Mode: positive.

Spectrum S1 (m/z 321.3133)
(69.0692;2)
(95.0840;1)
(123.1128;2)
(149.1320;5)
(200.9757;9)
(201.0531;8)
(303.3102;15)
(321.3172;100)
Ion formula probably C22H41O+. This ion alone may not settle the call. RT 270 s.

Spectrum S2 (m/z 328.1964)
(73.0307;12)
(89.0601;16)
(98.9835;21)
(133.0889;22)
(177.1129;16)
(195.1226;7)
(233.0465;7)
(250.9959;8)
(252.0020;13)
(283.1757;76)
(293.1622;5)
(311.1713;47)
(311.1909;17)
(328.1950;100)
Ion formula probably C13H30NO8+. RT 270 s.
Peak formulas, by exact mass: m/z 328.1950 C13H30NO8+ precursor | m/z 311.1713 C13H27O8+ (loss of NH3) | m/z 283.1757 C12H27O7+ (loss of CH3NO) | m/z 195.1226 C8H19O5+ | m/z 177.1129 C8H17O4+ | m/z 89.0601 C4H9O2+

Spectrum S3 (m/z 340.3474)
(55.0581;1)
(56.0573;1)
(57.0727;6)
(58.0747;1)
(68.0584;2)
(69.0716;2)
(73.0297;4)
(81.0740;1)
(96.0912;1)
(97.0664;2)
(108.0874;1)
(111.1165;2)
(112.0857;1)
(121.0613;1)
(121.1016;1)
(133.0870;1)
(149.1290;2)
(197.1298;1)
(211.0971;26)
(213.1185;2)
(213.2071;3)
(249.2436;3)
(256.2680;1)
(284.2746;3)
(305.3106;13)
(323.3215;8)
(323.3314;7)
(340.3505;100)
Ion formula probably C22H44NO+. The selected precursor is its M+2 isotope peak. RT 271 s.

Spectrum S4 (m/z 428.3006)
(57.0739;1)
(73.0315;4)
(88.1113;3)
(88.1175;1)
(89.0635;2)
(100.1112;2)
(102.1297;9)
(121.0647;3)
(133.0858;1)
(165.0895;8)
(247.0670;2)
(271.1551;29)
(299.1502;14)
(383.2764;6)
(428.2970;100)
Small ions: 100.1112 C6H14N+, 88.1113 C5H14N+. RT 271 s.

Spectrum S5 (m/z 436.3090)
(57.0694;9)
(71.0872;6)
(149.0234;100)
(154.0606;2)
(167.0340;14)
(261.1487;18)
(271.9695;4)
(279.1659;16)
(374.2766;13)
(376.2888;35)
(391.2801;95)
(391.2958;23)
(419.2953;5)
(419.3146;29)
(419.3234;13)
Neutral losses: C2H4O2 to 376.2888. Small ions: 57.0694 C4H9+. RT 273 s.

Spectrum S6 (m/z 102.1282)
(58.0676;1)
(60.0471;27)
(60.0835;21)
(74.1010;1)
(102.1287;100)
Ion formula probably C6H16N+. RT 280 s.

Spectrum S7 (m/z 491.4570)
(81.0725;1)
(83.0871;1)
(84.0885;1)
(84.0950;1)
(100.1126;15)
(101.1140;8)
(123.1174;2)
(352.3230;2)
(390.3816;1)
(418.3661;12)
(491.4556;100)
[M+H]+ of C31H58N2O2; a weak lead is CCCCCCCCCCCCCCCCCCC1CC(=O)N(C2CC(C)(C)NC(C)(C)C2)C1=O or something close to it. RT 282 s.
Possible structures for C31H58N2O2 [M+H]+ (probability): CCCCCCCCCCCCCCCCCCC1CC(=O)N(C2CC(C)(C)NC(C)(C)C2)C1=O: 70% | not listed: 30%
Peak formulas, by exact mass: m/z 491.4556 C31H59N2O2+ precursor | m/z 418.3661 C27H48NO2+ (loss of C4H11N) | m/z 352.3230 C22H42NO2+ | m/z 123.1174 C9H15+ | m/z 100.1126 C6H14N+

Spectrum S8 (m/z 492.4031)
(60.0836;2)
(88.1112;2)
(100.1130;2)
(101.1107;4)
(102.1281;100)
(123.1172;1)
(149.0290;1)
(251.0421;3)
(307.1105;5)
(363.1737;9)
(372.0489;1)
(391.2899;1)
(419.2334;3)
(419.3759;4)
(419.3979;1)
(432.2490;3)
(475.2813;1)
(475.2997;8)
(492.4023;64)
Ion formula probably C30H54NO4+. This scan alone may not settle the call. RT 282 s.

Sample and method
Organism or sample type: Homo sapiens
Study design: Study of how chronic exercise training and an acute exercise session affect metabolic risk factors and adipose tissue in overweight adults. Adipose tissue was sampled before and one hour after a 1 h exercise session. Pooled plasma, lipid standards and experiment pools serve as controls.
Treatment: one hour after acute exercise
Material: subcutaneous adipose tissue
Method: QTOF positive mode
Title: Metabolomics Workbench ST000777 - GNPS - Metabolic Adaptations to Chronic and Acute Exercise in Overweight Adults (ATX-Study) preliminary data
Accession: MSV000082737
